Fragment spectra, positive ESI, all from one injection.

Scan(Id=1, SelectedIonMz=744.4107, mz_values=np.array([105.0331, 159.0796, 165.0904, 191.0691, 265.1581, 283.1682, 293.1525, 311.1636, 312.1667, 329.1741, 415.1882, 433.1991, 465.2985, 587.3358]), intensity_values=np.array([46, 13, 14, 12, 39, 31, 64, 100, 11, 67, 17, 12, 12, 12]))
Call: Candidate ion formulas, none certain: C44H58NO9+ (100% of fragment height). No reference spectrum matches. Elutes at 874 s.

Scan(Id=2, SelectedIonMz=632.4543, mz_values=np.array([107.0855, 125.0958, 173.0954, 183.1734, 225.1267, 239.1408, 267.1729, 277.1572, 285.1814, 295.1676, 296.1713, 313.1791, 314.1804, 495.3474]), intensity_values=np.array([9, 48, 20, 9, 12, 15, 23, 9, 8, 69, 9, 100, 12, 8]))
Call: Best ion formula, uncertain: C37H62NO7+. Elutes at 874 s.
Annotated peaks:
  313.1791 C20H25O3+
  295.1676 C20H23O2+
  277.1572 C20H21O+
  267.1729 C19H23O+
  225.1267 C16H17O+
  183.1734 C12H23O+
  173.0954 C12H13O+
  125.0958 C8H13O+
  107.0855 C8H11+

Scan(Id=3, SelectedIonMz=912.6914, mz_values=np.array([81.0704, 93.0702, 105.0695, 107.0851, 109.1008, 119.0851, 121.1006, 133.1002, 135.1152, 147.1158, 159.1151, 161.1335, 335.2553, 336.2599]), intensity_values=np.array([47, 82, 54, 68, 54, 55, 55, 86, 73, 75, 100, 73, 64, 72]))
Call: Small ions: 161.1335 C12H17+, 119.0851 C9H11+, 109.1008 C8H13+, 107.0851 C8H11+, 105.0695 C8H9+, 93.0702 C7H9+, 81.0704 C6H9+. Formula: undetermined. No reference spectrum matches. Elutes at 876 s.

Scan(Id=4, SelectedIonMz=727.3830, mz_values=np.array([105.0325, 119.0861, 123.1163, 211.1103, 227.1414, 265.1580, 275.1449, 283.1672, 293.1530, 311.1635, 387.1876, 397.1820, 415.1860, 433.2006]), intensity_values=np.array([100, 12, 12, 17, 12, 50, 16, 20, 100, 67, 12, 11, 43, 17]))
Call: Small ions: 119.0861 C9H11+. Formula: undetermined. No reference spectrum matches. Elutes at 876 s.

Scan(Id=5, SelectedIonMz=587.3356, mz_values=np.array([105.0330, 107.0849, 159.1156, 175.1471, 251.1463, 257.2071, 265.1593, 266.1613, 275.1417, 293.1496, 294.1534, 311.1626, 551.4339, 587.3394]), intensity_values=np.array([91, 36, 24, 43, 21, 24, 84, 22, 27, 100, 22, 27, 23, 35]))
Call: Formula: undetermined. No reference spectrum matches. Elutes at 876 s.

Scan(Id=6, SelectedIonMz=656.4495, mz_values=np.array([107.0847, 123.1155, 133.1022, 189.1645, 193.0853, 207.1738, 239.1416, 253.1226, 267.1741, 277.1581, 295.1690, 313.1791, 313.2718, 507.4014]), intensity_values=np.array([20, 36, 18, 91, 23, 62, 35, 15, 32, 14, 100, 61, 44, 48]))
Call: Small ions: 133.1022 C10H13+. Candidate ion formulas, none certain: C39H62NO7+ (94% of fragment height). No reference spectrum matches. Elutes at 877 s.

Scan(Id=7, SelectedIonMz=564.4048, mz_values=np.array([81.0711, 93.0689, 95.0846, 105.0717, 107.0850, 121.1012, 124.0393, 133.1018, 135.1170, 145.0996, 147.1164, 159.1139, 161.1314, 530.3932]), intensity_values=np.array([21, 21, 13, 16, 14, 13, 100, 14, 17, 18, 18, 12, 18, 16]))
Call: Small ions: 147.1164 C11H15+, 135.1170 C10H15+, 133.1018 C10H13+, 121.1012 C9H13+, 81.0711 C6H9+. Formula: undetermined. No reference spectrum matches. Elutes at 881 s.

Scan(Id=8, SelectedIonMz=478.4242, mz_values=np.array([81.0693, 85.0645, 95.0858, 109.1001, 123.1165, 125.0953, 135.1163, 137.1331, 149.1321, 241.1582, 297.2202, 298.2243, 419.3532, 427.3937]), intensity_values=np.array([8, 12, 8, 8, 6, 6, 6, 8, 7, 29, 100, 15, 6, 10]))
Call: Candidate ion formulas, none certain: C30H56NO3+ (74% of fragment height). If C30H56NO3+: main product ions: 419.3532 C27H47O3+, 241.1582 C17H21O+, 149.1321 C11H17+, 137.1331 C10H17+, 135.1163 C10H15+, 125.0953 C8H13O+, 123.1165 C9H15+, 109.1001 C8H13+, 95.0858 C7H11+, 85.0645 C5H9O+, 81.0693 C6H9+. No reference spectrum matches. Elutes at 882 s.

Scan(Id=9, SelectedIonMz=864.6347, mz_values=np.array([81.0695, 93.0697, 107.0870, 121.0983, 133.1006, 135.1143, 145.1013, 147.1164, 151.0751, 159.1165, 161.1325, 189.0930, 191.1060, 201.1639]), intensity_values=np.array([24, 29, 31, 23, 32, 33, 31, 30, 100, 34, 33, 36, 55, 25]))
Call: Small ions: 161.1325 C12H17+, 159.1165 C12H15+, 147.1164 C11H15+, 145.1013 C11H13+, 93.0697 C7H9+, 81.0695 C6H9+. Formula: undetermined. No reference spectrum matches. Elutes at 884 s.

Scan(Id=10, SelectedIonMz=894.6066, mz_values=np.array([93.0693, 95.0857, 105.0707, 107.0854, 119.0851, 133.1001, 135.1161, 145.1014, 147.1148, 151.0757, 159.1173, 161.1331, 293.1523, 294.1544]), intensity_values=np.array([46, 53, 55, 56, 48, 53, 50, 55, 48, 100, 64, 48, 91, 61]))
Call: Small ions: 161.1331 C12H17+, 159.1173 C12H15+, 145.1014 C11H13+, 119.0851 C9H11+, 107.0854 C8H11+, 105.0707 C8H9+, 95.0857 C7H11+. Formula: undetermined. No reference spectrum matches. Elutes at 885 s.

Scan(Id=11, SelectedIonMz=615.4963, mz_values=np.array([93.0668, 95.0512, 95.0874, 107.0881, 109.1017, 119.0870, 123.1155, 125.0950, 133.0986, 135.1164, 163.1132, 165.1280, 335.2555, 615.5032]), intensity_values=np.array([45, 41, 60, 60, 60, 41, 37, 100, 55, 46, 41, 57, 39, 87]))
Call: C39H67O5+; most likely C39H66O5 as [M+H]+. No structure assigned. Elutes at 889 s.

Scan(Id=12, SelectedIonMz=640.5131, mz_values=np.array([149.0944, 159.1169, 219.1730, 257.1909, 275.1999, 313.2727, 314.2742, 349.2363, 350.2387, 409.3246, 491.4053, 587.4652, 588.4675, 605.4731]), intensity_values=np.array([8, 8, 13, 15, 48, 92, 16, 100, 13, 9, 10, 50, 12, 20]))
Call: Best ion formula, uncertain: C37H70NO7+. Elutes at 890 s.
Annotated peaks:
  605.4731 C37H65O6+ loss of H2O + NH3
  587.4652 C37H63O5+ loss of 2 H2O + NH3
  349.2363 C21H33O4+
  313.2727 C19H37O3+
  275.1999 C18H27O2+
  257.1909 C18H25O+
  219.1730 C15H23O+
  159.1169 C12H15+

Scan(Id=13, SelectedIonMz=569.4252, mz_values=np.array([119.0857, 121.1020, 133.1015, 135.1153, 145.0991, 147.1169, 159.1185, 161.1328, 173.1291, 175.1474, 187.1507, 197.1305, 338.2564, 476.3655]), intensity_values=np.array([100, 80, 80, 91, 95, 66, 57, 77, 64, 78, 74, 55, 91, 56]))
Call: Small ions: 161.1328 C12H17+, 147.1169 C11H15+, 133.1015 C10H13+, 121.1020 C9H13+, 119.0857 C9H11+. Formula: undetermined. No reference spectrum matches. Elutes at 894 s.

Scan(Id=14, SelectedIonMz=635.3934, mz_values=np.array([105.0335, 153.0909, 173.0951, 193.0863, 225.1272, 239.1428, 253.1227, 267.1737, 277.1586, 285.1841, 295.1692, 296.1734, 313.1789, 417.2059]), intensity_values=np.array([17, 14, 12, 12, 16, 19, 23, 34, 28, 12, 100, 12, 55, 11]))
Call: Candidate ion formulas, none certain: C39H55O7+ (96% of fragment height). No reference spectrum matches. Elutes at 895 s.

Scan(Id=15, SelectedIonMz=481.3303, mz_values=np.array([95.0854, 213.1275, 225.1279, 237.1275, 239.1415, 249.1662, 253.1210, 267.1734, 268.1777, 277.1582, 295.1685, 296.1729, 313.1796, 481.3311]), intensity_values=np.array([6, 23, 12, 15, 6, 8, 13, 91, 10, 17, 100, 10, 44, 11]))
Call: Best ion formula, uncertain: C31H45O4+. Another ion of the same compound would help confirm this. Elutes at 896 s.
Annotated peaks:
  481.3311 C31H45O4+ precursor
  313.1796 C20H25O3+
  295.1685 C20H23O2+
  277.1582 C20H21O+
  267.1734 C19H23O+
  253.1210 C17H17O2+
  239.1415 C17H19O+
  237.1275 C17H17O+
  225.1279 C16H17O+
  213.1275 C15H17O+
  95.0854 C7H11+

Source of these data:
Species: Euphorbia cyparissias
MS platform: Maxis II q-TOF
Preparation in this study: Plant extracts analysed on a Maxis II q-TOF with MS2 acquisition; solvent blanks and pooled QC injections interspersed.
Title: Various plant parts
MassIVE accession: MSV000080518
